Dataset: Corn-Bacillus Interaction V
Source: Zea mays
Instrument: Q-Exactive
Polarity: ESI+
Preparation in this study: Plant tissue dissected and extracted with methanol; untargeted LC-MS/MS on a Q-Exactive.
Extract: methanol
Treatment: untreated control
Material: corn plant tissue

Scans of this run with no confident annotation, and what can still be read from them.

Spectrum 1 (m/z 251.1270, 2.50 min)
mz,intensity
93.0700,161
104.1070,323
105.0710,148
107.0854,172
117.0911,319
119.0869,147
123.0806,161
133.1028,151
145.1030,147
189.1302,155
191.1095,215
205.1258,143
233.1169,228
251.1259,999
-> Mass differences fit H2O to 233.1169. Best ion formula, uncertain: C14H19O4+. Much of the strong signal is not assigned to this ion.

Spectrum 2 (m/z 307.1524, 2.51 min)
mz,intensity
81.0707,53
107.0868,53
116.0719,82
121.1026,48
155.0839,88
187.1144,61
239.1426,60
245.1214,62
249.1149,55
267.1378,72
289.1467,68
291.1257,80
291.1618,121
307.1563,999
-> Fragments with one fitting formula: 116.0719 C5H10NO2+, 107.0868 C8H11+, 81.0707 C6H9+. No confident formula. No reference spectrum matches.

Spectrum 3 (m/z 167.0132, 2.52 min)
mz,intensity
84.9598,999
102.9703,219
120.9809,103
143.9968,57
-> Reads as inorganic or metal-containing ion. Confidence 0.80.

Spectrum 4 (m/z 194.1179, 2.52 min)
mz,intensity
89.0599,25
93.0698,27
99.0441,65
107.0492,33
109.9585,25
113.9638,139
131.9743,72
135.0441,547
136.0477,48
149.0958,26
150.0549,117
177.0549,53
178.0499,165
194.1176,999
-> Mass differences fit C3H9N to 135.0441. Likely formula C11H15NO2 ([M+H]+, ion C11H16NO2+). Confidence 0.71.

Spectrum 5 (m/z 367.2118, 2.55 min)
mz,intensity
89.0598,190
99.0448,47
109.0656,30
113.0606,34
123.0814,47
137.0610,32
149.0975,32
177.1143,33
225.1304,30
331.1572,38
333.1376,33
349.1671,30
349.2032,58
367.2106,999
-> Best ion formula, uncertain: C20H31O6+. Confidence 0.61.

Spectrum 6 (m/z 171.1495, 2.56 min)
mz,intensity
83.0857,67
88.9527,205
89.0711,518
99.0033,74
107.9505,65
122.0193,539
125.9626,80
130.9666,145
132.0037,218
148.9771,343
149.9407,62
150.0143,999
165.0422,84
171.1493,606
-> Best ion formula, uncertain: C9H19N2O+. The call may need more than this one scan. Much of the strong signal is not assigned to this ion.

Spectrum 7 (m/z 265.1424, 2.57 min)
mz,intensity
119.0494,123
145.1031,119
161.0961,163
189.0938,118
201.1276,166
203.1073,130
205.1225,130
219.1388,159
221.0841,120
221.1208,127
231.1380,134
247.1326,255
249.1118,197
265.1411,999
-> Mass differences fit H2O to 247.1326, C2H4O2 to 205.1225, CH2O2 + H2O to 201.1276. Best ion formula, uncertain: C15H21O4+. This scan alone may not settle the call.

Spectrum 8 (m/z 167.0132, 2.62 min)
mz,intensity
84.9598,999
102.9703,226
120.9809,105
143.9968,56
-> Reads as inorganic or metal-containing ion. Confidence 0.80.

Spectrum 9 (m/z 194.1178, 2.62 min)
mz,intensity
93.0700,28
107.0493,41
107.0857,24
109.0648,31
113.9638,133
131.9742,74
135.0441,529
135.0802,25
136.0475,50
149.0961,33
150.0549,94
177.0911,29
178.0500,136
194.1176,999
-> Mass differences fit C3H9N to 135.0441. Main product ions: 177.0911 C11H13O2+, 150.0549 C8H8NO2+, 149.0961 C10H13O+, 135.0441 C8H7O2+, 109.0648 C7H9O+, 107.0493 C7H7O+. Likely formula C11H15NO2 ([M+H]+, ion C11H16NO2+). Confidence 0.71.

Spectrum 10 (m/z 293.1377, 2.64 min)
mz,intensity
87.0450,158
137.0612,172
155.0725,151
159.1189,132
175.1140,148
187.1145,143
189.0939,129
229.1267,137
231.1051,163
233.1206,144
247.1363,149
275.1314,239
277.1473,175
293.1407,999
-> Best ion formula, uncertain: C16H21O5+.

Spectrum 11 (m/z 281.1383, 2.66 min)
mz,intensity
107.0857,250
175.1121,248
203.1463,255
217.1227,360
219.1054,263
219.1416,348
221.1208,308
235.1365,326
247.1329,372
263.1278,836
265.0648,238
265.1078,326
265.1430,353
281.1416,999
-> Mass differences fit H2O to 263.1278, CH2O2 + H2O to 217.1227. Ranked ion formulas (unconfirmed): C15H21O5+ 0.83. Top candidate: [M+H]+ of C15H20O5. Assuming C15H21O5+: main product ions: 265.1078 C14H17O5+, 263.1278 C15H19O4+, 217.1227 C14H17O2+, 175.1121 C12H15O+, 107.0857 C8H11+. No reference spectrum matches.

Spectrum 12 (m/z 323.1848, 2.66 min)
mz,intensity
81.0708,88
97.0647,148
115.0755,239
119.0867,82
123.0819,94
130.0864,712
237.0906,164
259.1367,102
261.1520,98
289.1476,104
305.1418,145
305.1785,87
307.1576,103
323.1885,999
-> Best ion formula, uncertain: C18H27O5+. The call may need more than this one scan.

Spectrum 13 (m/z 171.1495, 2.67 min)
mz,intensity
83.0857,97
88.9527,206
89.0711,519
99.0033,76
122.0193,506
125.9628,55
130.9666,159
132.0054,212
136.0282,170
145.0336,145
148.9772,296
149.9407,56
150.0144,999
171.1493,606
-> Best ion formula, uncertain: C9H19N2O+. May be an in-source fragment. Much of the strong signal is not assigned to this ion.

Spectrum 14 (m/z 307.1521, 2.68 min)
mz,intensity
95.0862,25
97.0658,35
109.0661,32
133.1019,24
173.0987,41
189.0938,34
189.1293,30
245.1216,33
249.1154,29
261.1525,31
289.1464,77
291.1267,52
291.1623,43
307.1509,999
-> Best ion formula, uncertain: C15H24NaO5+. This scan alone may not settle the call.

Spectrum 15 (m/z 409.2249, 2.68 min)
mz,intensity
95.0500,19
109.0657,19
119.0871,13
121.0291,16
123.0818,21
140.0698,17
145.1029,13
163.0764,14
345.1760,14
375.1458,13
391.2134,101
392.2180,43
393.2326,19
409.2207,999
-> Mass differences fit H2O to 391.2134. Fragments with one fitting formula: 123.0818 C8H11O+, 109.0657 C7H9O+, 95.0500 C6H7O+. No confident formula. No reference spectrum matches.

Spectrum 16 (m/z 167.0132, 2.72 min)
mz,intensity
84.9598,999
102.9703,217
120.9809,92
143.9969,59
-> Reads as inorganic or metal-containing ion. Confidence 0.80.

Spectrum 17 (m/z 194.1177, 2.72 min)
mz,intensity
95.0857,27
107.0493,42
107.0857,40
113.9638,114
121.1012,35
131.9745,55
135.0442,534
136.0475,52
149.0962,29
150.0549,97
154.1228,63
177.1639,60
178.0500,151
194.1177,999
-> Mass differences fit C3H9N to 135.0442. Likely formula C11H15NO2 ([M+H]+, ion C11H16NO2+). Confidence 0.71.

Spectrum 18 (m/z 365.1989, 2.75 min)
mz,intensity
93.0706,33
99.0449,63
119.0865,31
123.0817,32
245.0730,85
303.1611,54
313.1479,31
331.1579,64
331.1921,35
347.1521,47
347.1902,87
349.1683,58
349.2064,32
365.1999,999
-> Mass differences fit H2O to 347.1902. Fragments with one fitting formula: 123.0817 C8H11O+, 119.0865 C9H11+, 99.0449 C5H7O2+, 93.0706 C7H9+. Ranked ion formulas (unconfirmed): C20H30ClN2O2+ 0.23. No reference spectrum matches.

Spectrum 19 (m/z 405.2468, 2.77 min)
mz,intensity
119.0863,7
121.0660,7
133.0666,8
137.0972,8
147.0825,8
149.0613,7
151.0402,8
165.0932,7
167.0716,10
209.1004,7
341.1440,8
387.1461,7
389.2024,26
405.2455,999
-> Likely formula C21H34F2O5 ([M+H]+, ion C21H35F2O5+). This scan alone may not settle the call. Confidence 0.83.
Possible structures for C21H34F2O5 [M+H]+ (probability): cobiprostone, CCC(C)CC(F)(F)C1(O)CCC2C(CC(=O)C2CCCCCCC(=O)O)O1 (39%); CCCCC(F)(F)C1(O)CC(C)C2C(CC(=O)C2CCCCCCC(=O)O)O1 (5%); something else (56%)

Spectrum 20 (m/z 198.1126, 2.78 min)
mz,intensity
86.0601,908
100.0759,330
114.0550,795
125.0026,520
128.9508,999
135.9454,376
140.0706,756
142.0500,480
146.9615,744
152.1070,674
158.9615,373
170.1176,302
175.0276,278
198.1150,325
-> Mass differences fit CO to 170.1176, CH2O2 to 152.1070, C4H8 to 142.0500. Best ion formula, uncertain: C10H16NO3+. The call may need more than this one scan.

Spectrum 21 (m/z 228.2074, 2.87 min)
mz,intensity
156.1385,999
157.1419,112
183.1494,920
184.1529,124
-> Mass differences fit C2H7N to 183.1494. Best ion formula, uncertain: C12H26N3O+. This scan alone may not settle the call. Confidence 0.84.

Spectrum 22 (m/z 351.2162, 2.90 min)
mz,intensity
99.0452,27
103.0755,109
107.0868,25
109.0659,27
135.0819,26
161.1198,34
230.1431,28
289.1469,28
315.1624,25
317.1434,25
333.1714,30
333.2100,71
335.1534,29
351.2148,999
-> Likely formula C20H30O5 ([M+H]+, ion C20H31O5+).

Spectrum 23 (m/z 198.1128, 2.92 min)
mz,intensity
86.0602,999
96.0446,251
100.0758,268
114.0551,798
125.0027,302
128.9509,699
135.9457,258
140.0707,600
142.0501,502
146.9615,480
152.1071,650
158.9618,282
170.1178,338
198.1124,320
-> Mass differences fit CO to 170.1178, CH2O2 to 152.1071, C4H8 to 142.0501. Best ion formula, uncertain: C10H16NO3+. The call may need more than this one scan. Confidence 0.65.

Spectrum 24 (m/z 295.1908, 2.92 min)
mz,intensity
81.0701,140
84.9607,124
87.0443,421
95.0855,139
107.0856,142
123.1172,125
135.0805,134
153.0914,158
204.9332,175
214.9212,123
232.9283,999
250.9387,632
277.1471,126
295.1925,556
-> Best ion formula, uncertain: C17H27O4+. Another ion of the same compound would help confirm this. Much of the strong signal is not assigned to this ion.

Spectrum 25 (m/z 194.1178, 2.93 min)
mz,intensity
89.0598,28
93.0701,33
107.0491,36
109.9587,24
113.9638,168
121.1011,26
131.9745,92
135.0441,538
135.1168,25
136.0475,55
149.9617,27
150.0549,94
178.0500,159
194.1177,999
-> Mass differences fit C3H9N to 135.0441. Main product ions: 150.0549 C8H8NO2+, 135.0441 C8H7O2+, 107.0491 C7H7O+. Likely formula C11H15NO2 ([M+H]+, ion C11H16NO2+). Confidence 0.72.

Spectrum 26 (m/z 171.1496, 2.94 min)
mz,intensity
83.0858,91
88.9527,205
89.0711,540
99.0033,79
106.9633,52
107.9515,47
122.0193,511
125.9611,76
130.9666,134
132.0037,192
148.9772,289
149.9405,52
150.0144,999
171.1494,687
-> Best ion formula, uncertain: C9H19N2O+. The call may need more than this one scan. Much of the strong signal is not assigned to this ion.

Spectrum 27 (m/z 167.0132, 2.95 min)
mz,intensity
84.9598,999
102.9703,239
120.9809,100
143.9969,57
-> Reads as inorganic or metal-containing ion. Confidence 0.80.

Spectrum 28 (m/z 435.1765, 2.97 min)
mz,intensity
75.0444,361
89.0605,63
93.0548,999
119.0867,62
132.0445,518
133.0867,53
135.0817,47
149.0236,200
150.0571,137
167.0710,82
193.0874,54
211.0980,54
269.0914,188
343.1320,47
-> Likely formula C21H26N2O8 ([M+H]+, ion C21H27N2O8+). Likely class: Benzene and substituted derivatives. This scan alone may not settle the call. Confidence 0.81.
Possible structures for C21H26N2O8 [M+H]+ (probability): O=C(Nc1ccc(Cc2ccc(NC(=O)OCC(O)CO)cc2)cc1)OCC(O)CO (in silico) (16%); O=C(Nc1ccc(Cc2ccc(NC(=O)OC(CO)CO)cc2)cc1)OC(CO)CO (3%); something else (81%)

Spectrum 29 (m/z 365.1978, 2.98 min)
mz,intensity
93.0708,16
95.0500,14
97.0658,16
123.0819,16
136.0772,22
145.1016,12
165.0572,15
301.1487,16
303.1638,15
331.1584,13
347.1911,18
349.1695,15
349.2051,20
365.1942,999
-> Best ion formula, uncertain: C20H29O6+. This scan alone may not settle the call.
